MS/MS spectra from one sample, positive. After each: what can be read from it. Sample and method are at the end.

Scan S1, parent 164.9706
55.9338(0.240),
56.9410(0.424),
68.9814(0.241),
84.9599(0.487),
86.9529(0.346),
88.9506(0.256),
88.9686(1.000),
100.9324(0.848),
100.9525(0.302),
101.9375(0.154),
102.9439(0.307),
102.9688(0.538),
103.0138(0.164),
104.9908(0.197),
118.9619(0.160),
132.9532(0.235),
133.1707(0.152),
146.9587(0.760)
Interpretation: Likely inorganic or metal-containing ion. (p = 0.80). Retention 19.9 min.

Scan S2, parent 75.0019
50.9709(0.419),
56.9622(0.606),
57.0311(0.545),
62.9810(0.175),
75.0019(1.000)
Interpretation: Likely inorganic or metal-containing ion. A better scan would help confirm this. (p = 0.78). Retention 19.9 min.

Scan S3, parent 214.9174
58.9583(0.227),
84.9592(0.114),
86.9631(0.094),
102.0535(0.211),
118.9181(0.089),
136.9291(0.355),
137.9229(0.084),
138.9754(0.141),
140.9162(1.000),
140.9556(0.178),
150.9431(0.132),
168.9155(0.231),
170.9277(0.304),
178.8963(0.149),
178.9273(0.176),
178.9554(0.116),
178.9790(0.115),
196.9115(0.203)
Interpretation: Likely inorganic or metal-containing ion. A better scan would help confirm this. (p = 0.78). Retention 20.0 min.

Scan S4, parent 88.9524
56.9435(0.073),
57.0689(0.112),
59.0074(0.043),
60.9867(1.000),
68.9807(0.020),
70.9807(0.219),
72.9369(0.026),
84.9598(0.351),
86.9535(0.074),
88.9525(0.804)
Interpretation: Likely inorganic or metal-containing ion. (p = 0.80). Retention 20.0 min.

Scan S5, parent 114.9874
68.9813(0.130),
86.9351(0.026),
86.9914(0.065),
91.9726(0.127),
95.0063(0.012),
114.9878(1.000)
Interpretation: Likely inorganic or metal-containing ion. (p = 0.80). Retention 20.0 min.

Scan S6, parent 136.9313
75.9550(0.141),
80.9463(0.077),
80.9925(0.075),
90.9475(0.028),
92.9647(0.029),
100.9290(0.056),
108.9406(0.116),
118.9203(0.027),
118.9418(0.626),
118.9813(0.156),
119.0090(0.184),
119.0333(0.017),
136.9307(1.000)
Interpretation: Likely inorganic or metal-containing ion. (p = 0.80). Retention 20.1 min.

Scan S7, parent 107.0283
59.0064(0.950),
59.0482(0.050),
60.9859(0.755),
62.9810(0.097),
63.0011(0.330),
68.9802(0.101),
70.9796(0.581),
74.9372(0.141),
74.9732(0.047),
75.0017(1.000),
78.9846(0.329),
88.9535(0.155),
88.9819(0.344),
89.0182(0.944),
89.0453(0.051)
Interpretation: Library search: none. No confident formula. Losses from the precursor: H2O to 89.0182, CH4O to 75.0017, C2H6O to 60.9859. Retention 20.1 min.

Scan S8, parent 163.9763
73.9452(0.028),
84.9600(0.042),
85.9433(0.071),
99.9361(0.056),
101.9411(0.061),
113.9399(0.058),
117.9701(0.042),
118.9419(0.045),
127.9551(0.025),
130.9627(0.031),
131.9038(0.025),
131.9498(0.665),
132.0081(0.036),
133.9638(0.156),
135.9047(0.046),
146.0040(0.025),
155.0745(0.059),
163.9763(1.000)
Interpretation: Likely inorganic or metal-containing ion. (p = 0.80). Retention 20.2 min.

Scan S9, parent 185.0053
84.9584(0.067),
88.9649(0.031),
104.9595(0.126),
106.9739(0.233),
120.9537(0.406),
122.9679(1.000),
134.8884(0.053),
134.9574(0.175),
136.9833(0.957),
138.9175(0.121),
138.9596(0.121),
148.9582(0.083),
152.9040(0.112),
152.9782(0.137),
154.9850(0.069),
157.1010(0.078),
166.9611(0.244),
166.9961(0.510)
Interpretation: Likely inorganic or metal-containing ion. (p = 0.80). Retention 20.2 min.

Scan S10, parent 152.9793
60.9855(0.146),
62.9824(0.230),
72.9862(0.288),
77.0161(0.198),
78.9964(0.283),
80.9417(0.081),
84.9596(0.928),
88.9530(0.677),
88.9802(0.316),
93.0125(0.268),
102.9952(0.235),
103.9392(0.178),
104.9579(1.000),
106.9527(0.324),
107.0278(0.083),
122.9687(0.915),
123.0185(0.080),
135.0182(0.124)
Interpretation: Likely inorganic or metal-containing ion. (p = 0.80). Retention 20.3 min.

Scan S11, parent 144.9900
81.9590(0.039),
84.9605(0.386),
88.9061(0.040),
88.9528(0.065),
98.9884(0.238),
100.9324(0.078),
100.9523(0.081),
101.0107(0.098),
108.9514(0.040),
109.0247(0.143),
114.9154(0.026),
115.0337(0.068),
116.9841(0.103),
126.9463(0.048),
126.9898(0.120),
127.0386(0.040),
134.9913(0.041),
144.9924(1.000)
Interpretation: Likely inorganic or metal-containing ion. A better scan would help confirm this. (p = 0.67). Retention 20.3 min.

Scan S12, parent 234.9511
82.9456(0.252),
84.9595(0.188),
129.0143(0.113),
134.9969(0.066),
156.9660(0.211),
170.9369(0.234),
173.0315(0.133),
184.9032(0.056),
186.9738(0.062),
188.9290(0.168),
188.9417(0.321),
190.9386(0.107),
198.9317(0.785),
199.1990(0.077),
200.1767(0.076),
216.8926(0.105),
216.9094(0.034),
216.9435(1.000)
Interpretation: Likely inorganic or metal-containing ion. A better scan would help confirm this. (p = 0.75). Retention 20.4 min.

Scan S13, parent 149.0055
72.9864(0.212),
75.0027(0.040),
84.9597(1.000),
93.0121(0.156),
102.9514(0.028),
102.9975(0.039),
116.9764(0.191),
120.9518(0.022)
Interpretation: Likely inorganic or metal-containing ion. (p = 0.80). Retention 20.4 min.

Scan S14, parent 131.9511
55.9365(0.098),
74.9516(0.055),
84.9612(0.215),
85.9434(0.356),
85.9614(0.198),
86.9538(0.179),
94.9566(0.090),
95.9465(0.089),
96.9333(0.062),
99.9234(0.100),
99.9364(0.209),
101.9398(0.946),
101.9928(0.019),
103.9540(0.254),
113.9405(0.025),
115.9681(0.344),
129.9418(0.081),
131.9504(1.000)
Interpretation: Likely inorganic or metal-containing ion. A better scan would help confirm this. (p = 0.72). Retention 20.4 min.

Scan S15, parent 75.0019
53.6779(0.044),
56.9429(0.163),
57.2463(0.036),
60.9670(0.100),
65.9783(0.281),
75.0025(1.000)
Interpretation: Likely inorganic or metal-containing ion. A better scan would help confirm this. (p = 0.78). Retention 20.5 min.

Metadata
Instrument: 6545 Q-TOF LC/MS
Study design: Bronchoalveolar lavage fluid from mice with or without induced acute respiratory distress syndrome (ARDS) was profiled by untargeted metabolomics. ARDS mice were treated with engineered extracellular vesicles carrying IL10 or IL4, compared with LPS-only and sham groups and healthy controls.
Sample metadata: run type: pooled QC
Title: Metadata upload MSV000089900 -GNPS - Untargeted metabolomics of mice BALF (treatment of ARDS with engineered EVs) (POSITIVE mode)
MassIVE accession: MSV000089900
